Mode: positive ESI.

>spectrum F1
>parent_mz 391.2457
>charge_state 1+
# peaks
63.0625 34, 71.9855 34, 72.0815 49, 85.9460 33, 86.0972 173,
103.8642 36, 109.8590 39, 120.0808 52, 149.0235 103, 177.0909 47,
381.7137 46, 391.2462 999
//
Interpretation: Small ions: 120.0808 C8H10N+, 86.0972 C5H12N+, 72.0815 C4H10N+. It comes off at 191 s.

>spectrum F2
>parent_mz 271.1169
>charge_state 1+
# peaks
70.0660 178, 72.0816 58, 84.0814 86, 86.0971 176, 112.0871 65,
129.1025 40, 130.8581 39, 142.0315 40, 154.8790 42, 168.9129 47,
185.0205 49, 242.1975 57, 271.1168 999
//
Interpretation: Small ions: 129.1025 C6H13N2O+, 112.0871 C5H10N3+, 86.0971 C5H12N+, 84.0814 C5H10N+. It comes off at 142 s.

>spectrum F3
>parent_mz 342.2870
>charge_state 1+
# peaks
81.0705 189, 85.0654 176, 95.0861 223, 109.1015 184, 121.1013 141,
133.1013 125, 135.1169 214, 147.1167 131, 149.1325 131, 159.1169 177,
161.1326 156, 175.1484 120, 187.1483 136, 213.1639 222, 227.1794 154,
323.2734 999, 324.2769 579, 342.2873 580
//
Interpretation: Tentative composition C24H37O+. The selected precursor is its M+1 isotope peak. It comes off at 405 s.

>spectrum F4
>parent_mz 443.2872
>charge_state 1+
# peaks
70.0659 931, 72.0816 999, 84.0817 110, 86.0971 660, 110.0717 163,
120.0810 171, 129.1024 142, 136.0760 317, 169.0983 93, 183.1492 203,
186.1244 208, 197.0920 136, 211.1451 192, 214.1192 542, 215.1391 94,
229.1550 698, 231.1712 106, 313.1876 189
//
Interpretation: Small ions: 136.0760 C8H10NO+, 129.1024 C6H13N2O+, 120.0810 C8H10N+, 110.0717 C5H8N3+, 86.0971 C5H12N+, 72.0816 C4H10N+. It comes off at 162 s.

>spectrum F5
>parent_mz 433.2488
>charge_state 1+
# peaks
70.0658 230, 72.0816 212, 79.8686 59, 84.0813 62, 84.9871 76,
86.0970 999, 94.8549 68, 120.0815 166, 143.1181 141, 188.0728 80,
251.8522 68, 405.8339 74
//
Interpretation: Ranked ion formulas (unconfirmed): C27H33N2O3+ (score 0.43, explains 55%). Small ions: 143.1181 C7H15N2O+, 120.0815 C8H10N+, 86.0970 C5H12N+, 84.0813 C5H10N+, 70.0658 C4H8N+. It comes off at 178 s.

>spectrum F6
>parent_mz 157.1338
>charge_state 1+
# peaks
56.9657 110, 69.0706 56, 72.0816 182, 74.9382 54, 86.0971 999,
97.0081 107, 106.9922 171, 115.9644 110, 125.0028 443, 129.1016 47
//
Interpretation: Likely formula C8H16N2O ([M+H]+, ion C8H17N2O+). It comes off at 158 s.
Peak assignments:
- m/z 69.0706 C5H9+ (loss of C3H8N2O)
- m/z 72.0816 C4H10N+ (loss of C4H7NO)
- m/z 86.0971 C5H12N+ (loss of C3H5NO)

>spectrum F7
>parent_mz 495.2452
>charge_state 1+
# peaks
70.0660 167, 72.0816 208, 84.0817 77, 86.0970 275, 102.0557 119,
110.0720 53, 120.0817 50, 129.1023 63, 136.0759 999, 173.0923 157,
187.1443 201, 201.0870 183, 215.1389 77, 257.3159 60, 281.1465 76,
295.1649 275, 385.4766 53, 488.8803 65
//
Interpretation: Tentative composition C23H35N4O8+. The call may need more than this one scan. It comes off at 155 s.
Peak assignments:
- m/z 70.0660 C4H8N+
- m/z 72.0816 C4H10N+
- m/z 84.0817 C5H10N+
- m/z 86.0970 C5H12N+
- m/z 102.0557 C4H8NO2+
- m/z 110.0720 C5H8N3+
- m/z 120.0817 C8H10N+
- m/z 129.1023 C6H13N2O+
- m/z 136.0759 C8H10NO+
- m/z 173.0923 C7H13N2O3+
- m/z 187.1443 C9H19N2O2+
- m/z 201.0870 C8H13N2O4+
- m/z 215.1389 C10H19N2O3+
- m/z 281.1465 C9H21N4O6+
Possible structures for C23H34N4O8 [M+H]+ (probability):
- CC(C)CC(NC(=O)C(CO)NC(=O)C(N)CCC(=O)O)C(=O)NC(Cc1ccccc1)C(=O)O (in silico) 11%
- other 89%

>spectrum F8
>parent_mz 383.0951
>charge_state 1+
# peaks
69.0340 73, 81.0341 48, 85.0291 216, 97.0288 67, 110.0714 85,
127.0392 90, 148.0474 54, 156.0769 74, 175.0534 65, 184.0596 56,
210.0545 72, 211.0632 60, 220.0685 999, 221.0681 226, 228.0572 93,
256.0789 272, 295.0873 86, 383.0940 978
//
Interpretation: Tentative composition C15H20NaO10+. Another ion of the same compound would help confirm this. It comes off at 17 s.

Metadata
Sample origin: Rattus norvegicus
MS platform: Q Exactive
This injection: latitude and longitude as deposited: 42.06 N, 87.67 W; material: feces; strain: Sprague Dawley; sleep: sleep deprivation; extract: methanol-water methanol-water (1:1); method: C18 reverse phase, positive mode, Q Exactive; treatment: prebiotic diet (GOS and polydextrose); time: time point 4
Data set: ONR Primary - Stool and Plasma
